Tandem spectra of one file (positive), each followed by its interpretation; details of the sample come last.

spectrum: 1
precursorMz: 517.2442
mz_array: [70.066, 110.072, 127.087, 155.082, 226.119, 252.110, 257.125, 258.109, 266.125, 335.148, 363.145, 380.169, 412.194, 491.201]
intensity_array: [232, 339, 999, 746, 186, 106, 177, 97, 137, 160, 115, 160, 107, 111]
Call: Small ions: 155.082 C7H11N2O2+, 127.087 C6H11N2O+, 110.072 C5H8N3+. Often a marker: 110.072 (histidine immonium); isomers are possible. Formula: undetermined. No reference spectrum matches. Retention time: 0.5 min.

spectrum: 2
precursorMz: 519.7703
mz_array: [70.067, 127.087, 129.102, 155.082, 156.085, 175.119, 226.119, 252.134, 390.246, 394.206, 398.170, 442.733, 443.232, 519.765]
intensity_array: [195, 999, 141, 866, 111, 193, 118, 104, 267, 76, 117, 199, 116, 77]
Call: Small ions: 155.082 C7H11N2O2+, 129.102 C6H13N2O+, 127.087 C6H11N2O+. Formula: undetermined. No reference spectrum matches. Retention time: 0.5 min.

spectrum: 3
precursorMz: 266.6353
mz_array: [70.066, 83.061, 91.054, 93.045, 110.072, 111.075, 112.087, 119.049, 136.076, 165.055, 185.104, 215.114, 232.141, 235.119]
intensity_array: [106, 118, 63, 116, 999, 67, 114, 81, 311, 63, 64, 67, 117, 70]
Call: Formula: undetermined. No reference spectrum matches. Retention time: 0.4 min.

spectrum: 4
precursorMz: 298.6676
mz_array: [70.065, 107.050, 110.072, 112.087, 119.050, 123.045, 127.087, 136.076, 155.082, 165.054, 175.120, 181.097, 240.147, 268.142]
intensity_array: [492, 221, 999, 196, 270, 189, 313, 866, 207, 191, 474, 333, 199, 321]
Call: Small ions: 70.065 C4H8N+. Often a marker: 70.065 (proline immonium); isomers are possible. Formula: undetermined. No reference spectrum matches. Retention time: 0.6 min.

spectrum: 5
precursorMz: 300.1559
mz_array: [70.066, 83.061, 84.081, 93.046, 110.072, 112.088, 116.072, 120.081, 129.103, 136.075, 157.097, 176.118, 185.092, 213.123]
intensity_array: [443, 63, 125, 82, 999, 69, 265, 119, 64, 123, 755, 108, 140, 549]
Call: Likely Ser-Pro-Pro, NC(CO)C(=O)N1CCCC1C(=O)N1CCCC1C(=O)O or a close isomer (C13H21N3O5, [M+H]+). (p = 0.73). Retention time: 0.5 min.
Candidates for C13H21N3O5 [M+H]+, with the chance of each: Ser-Pro-Pro, NC(CO)C(=O)N1CCCC1C(=O)N1CCCC1C(=O)O 73%; other 27%
Assigned peaks: 70.066: C4H8N+; 83.061: C4H7N2+; 84.081: C5H10N+; 110.072: C5H8N3+; 112.088: C5H10N3+; 116.072: C5H10NO2+; 120.081: C8H10N+; 129.103: C6H13N2O+; 136.075: C8H10NO+; 157.097: C7H13N2O2+; 176.118: C10H14N3+; 185.092: C8H13N2O3+; 213.123: C10H17N2O3+ loss of C3H5NO2

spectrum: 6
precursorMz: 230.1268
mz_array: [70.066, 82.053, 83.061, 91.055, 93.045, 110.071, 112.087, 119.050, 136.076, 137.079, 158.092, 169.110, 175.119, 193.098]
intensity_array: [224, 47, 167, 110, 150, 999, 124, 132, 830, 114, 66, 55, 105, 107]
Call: Small ions: 136.076 C8H10NO+, 112.087 C5H10N3+, 110.071 C5H8N3+, 93.045 C5H5N2+, 91.055 C7H7+, 83.061 C4H7N2+, 70.066 C4H8N+. Often a marker: 136.076 (tyrosine immonium), 110.071 (histidine immonium), 70.066 (proline immonium); isomers are possible. Formula: undetermined. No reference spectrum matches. Retention time: 0.4 min.

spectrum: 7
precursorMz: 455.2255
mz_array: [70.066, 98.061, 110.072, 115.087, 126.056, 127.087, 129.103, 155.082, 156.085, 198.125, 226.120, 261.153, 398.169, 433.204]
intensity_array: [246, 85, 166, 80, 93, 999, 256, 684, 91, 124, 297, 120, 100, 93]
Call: Ion formula probably C19H31N6O7+. Likely class: Polypeptides. (p = 0.69). Retention time: 0.5 min.
Assigned peaks: 70.066: C4H8N+; 98.061: C5H8NO+; 110.072: C5H8N3+; 115.087: C5H11N2O+; 126.056: C6H8NO2+; 127.087: C6H11N2O+; 129.103: C6H13N2O+; 155.082: C7H11N2O2+; 198.125: C9H16N3O2+; 226.120: C10H16N3O3+; 398.169: C16H24N5O7+ loss of C3H7N

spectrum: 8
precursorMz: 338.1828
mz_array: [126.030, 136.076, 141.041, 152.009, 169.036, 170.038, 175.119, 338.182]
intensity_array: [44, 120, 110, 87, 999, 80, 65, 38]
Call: Ion formula probably C15H24N5O4+. (p = 0.67). Retention time: 0.3 min.
Assigned peaks: 126.030: C4H4N3O2+; 136.076: C8H10NO+; 141.041: C4H5N4O2+; 169.036: C5H5N4O3+; 175.119: C6H15N4O2+; 338.182: C15H24N5O4+ (precursor)

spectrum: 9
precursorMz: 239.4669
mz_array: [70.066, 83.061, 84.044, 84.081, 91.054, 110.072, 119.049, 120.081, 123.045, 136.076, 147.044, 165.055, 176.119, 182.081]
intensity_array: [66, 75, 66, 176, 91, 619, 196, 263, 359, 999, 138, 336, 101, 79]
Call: Formula: undetermined. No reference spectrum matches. Retention time: 0.6 min.

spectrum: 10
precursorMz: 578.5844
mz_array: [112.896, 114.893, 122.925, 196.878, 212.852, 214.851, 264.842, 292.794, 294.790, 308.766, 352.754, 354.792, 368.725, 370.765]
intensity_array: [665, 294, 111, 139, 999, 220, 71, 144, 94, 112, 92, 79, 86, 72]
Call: Reads as inorganic or metal-containing ion. (p = 0.80). Retention time: 0.2 min.

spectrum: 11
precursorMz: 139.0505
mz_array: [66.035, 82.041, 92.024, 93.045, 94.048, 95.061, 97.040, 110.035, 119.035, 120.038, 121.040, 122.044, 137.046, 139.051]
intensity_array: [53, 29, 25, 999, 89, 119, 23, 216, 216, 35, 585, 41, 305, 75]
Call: Likely Urocanic acid, O=C(O)C=Cc1cnc[nH]1 (C6H6N2O2, [M+H]+). Likely class: Azoles. (p = 0.83). Retention time: 0.3 min.
Candidates for C6H6N2O2 [M+H]+, with the chance of each: Urocanic acid, O=C(O)C=Cc1cnc[nH]1 83%; 2-(1H-pyrimidin-6-ylidene)acetic acid, O=C(O)C=C1C=CN=CN1 6%; other 11%
Assigned peaks: 66.035: C4H4N+ loss of C2H3NO2; 93.045: C5H5N2+ loss of CH2O2; 95.061: C5H7N2+ loss of CO2; 121.040: C6H5N2O+ loss of H2O

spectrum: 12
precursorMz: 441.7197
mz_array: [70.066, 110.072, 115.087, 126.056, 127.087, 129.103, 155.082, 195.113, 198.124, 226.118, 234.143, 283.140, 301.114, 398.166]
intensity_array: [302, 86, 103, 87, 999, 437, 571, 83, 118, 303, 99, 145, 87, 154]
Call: Small ions: 155.082 C7H11N2O2+, 127.087 C6H11N2O+, 126.056 C6H8NO2+, 115.087 C5H11N2O+. Formula: undetermined. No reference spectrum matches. Retention time: 0.5 min.

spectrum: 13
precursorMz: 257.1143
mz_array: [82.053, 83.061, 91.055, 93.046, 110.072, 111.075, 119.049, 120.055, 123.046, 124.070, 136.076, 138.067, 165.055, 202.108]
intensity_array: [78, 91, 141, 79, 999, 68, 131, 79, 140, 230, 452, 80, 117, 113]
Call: Ion formula probably C11H17N2O5+. Another ion of the same compound would help confirm this. Retention time: 0.4 min.

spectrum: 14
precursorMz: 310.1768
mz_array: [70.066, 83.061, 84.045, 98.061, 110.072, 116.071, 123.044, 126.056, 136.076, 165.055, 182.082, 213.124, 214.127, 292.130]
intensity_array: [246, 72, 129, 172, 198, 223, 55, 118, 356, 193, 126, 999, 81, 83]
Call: Likely Pro-Pro-Pro, O=C(O)C1CCCN1C(=O)C1CCCN1C(=O)C1CCCN1 or a close isomer (C15H23N3O4, [M+H]+). (p = 0.72). Retention time: 0.6 min.
Candidates for C15H23N3O4 [M+H]+, with the chance of each: Pro-Pro-Pro, O=C(O)C1CCCN1C(=O)C1CCCN1C(=O)C1CCCN1 72%; other 28%
Assigned peaks: 70.066: C4H8N+; 83.061: C4H7N2+; 84.045: C4H6NO+; 98.061: C5H8NO+; 110.072: C5H8N3+; 116.071: C5H10NO2+; 123.044: C7H7O2+; 126.056: C6H8NO2+; 136.076: C8H10NO+; 165.055: C9H9O3+; 182.082: C9H12NO3+; 213.124: C10H17N2O3+ loss of C5H7NO

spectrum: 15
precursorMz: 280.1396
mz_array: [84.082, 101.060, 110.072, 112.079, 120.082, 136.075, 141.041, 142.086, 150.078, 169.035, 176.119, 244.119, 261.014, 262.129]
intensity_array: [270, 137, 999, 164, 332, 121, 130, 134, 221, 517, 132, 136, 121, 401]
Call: Likely formula C11H21NO7 ([M+H]+, ion C11H22NO7+). This scan alone may not settle the call. (p = 0.90). Retention time: 0.3 min.
Candidates for C11H21NO7 [M+H]+, with the chance of each: O=C(O)CCCCNCC(=O)C(O)C(O)C(O)CO 21%; O=CC(NCCCCC(=O)O)C(O)C(O)C(O)CO 8%; O=C(O)CCCCNCC1(O)OC(CO)C(O)C1O (in silico) 6%; other 65%
Assigned peaks: 84.082: C5H10N+; 101.060: C5H9O2+; 120.082: C8H10N+; 142.086: C7H12NO2+; 169.035: C4H9O7+; 244.119: C11H18NO5+ loss of 2 H2O; 262.129: C11H20NO6+ loss of H2O

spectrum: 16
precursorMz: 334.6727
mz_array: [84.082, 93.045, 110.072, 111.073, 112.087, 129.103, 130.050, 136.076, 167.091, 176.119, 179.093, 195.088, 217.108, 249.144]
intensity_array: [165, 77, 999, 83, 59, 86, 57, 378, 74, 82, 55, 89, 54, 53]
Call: Small ions: 130.050 C5H8NO3+, 129.103 C6H13N2O+, 112.087 C5H10N3+, 110.072 C5H8N3+, 93.045 C5H5N2+. Often a marker: 110.072 (histidine immonium); isomers are possible. Formula: undetermined. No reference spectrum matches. Retention time: 0.5 min.

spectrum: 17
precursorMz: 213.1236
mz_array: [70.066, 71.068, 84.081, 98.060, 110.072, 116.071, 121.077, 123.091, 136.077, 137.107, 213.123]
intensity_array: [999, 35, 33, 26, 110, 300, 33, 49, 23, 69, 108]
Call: Tentatively Pro-Pro, O=C(O)C1CCCN1C(=O)C1CCCN1 or a related isomer (C10H16N2O3, [M+H]+). (p = 0.58). Retention time: 0.4 min.
Candidates for C10H16N2O3 [M+H]+, with the chance of each: Pro-Pro, O=C(O)C1CCCN1C(=O)C1CCCN1 58%; other 42%
Assigned peaks: 70.066: C4H8N+; 116.071: C5H10NO2+ loss of C5H7NO; 123.091: C7H11N2+ loss of C3H6O3; 137.107: C8H13N2+ loss of C2H4O3; 213.123: C10H17N2O3+ (precursor)

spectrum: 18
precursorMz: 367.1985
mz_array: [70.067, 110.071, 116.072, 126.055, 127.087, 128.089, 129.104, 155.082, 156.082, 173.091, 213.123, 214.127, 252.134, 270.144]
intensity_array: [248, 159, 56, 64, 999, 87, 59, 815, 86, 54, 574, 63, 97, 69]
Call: Tentatively NCC(=O)N1CCCC1C(=O)N1CCCC1C(=O)N1CCCC1C(=O)O or a related isomer (C17H26N4O5, [M+H]+). (p = 0.64). Retention time: 0.6 min.
Candidates for C17H26N4O5 [M+H]+, with the chance of each: NCC(=O)N1CCCC1C(=O)N1CCCC1C(=O)N1CCCC1C(=O)O 64%; other 36%
Assigned peaks: 110.071: C5H8N3+; 116.072: C5H10NO2+; 126.055: C6H8NO2+; 127.087: C6H11N2O+; 129.104: C6H13N2O+; 155.082: C7H11N2O2+; 213.123: C10H17N2O3+; 252.134: C12H18N3O3+

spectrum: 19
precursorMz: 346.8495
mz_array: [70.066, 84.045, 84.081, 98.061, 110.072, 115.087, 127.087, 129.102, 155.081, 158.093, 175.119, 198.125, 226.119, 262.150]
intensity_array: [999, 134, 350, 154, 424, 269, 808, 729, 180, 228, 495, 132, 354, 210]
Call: Small ions: 129.102 C6H13N2O+, 127.087 C6H11N2O+, 115.087 C5H11N2O+, 110.072 C5H8N3+, 84.081 C5H10N+, 70.066 C4H8N+. Often a marker: 110.072 (histidine immonium), 84.081 (lysine or pipecolate immonium), 70.066 (proline immonium); isomers are possible. Formula: undetermined. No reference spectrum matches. Retention time: 0.4 min.

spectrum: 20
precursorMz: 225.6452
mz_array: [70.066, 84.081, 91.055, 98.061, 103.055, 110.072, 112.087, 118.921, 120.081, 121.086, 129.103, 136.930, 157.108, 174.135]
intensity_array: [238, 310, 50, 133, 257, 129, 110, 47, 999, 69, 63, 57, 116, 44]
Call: Formula: undetermined. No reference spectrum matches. Retention time: 0.5 min.

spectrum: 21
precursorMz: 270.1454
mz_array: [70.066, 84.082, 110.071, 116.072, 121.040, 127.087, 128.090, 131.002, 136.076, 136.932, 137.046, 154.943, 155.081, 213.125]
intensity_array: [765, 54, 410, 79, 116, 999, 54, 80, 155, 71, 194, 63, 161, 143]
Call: Tentatively Gly-Pro-Pro, NCC(=O)N1CCCC1C(=O)N1CCCC1C(=O)O or a related isomer (C12H19N3O4, [M+H]+). This scan alone may not settle the call. (p = 0.69). Retention time: 0.6 min.
Candidates for C12H19N3O4 [M+H]+, with the chance of each: Gly-Pro-Pro, NCC(=O)N1CCCC1C(=O)N1CCCC1C(=O)O 69%; other 31%
Assigned peaks: 70.066: C4H8N+; 110.071: C5H8N3+; 121.040: C6H5N2O+; 127.087: C6H11N2O+; 136.076: C8H10NO+; 213.125: C10H17N2O3+ loss of C2H3NO

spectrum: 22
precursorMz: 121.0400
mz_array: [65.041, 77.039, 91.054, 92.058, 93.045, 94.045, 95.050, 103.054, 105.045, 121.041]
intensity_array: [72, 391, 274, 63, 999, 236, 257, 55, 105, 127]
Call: Likely formula C6H4N2O ([M+H]+, ion C6H5N2O+). Retention time: 0.4 min.

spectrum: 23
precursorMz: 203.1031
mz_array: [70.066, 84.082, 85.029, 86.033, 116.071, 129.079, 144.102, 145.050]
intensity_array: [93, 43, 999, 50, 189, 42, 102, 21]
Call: Likely Ser-Pro, NC(CO)C(=O)N1CCCC1C(=O)O or a close isomer (C8H14N2O4, [M+H]+). (p = 0.75). Retention time: 0.3 min.
Candidates for C8H14N2O4 [M+H]+, with the chance of each: Ser-Pro, NC(CO)C(=O)N1CCCC1C(=O)O 75%; other 25%
Assigned peaks: 70.066: C4H8N+; 84.082: C5H10N+; 85.029: C4H5O2+; 116.071: C5H10NO2+ loss of C3H5NO2; 144.102: C7H14NO2+ loss of CHNO2

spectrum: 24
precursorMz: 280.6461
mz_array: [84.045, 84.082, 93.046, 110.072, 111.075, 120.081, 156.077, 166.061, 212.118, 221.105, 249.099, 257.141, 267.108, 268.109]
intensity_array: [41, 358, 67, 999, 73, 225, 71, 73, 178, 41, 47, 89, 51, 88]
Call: Formula: undetermined. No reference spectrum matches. Retention time: 0.6 min.

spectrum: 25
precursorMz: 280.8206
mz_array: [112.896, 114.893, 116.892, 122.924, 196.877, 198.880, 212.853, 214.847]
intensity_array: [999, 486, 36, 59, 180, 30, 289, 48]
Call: Reads as inorganic or metal-containing ion. (p = 0.80). Retention time: 0.2 min.

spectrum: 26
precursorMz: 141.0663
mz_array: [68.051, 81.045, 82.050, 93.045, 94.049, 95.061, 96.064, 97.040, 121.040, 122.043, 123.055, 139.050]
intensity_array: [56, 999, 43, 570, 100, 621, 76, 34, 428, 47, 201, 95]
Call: [M+H]+ of C6H8N2O2; best candidate, uncertain: imidazole propionate, O=C(O)CCc1c[nH]cn1. (p = 0.67). Retention time: 0.3 min.
Candidates for C6H8N2O2 [M+H]+, with the chance of each: imidazole propionate, O=C(O)CCc1c[nH]cn1 67%; other 33%
Assigned peaks: 81.045: C4H5N2+ loss of C2H4O2; 93.045: C5H5N2+ loss of CH4O2; 95.061: C5H7N2+ loss of CH2O2; 123.055: C6H7N2O+ loss of H2O

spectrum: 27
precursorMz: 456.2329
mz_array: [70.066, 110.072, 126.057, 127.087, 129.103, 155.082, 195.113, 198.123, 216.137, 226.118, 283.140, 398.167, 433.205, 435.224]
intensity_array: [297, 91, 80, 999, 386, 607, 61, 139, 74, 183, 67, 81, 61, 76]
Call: Small ions: 155.082 C7H11N2O2+, 129.103 C6H13N2O+, 127.087 C6H11N2O+, 110.072 C5H8N3+. Formula: undetermined. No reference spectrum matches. Retention time: 0.5 min.

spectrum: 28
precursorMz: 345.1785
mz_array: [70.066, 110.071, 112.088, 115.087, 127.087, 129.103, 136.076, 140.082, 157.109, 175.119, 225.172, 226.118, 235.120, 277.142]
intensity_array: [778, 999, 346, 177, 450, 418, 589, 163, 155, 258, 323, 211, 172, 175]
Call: Small ions: 157.109 C6H13N4O+, 140.082 C6H10N3O+, 136.076 C8H10NO+, 129.103 C6H13N2O+, 127.087 C6H11N2O+, 115.087 C5H11N2O+, 112.088 C5H10N3+, 110.071 C5H8N3+, 70.066 C4H8N+. Often a marker: 136.076 (tyrosine immonium), 110.071 (histidine immonium), 70.066 (proline immonium); isomers are possible. Formula: undetermined. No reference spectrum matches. Retention time: 0.5 min.

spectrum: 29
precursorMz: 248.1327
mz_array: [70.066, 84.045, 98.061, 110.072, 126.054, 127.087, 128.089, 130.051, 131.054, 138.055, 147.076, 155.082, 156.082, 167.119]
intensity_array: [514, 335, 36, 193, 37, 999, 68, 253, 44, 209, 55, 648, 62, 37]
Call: Likely formula C10H18N2O5 ([M+H]+, ion C10H19N2O5+). Likely class: Carboxylic acids and derivatives. The selected precursor is its M+1 isotope peak. (p = 0.93). Retention time: 0.6 min.

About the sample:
Sample origin: Homo sapiens
Mass spectrometer: maXis
This injection: extract: methanol; material: saliva; time: time point 6
Dataset: SEED - Saliva Metabolomics
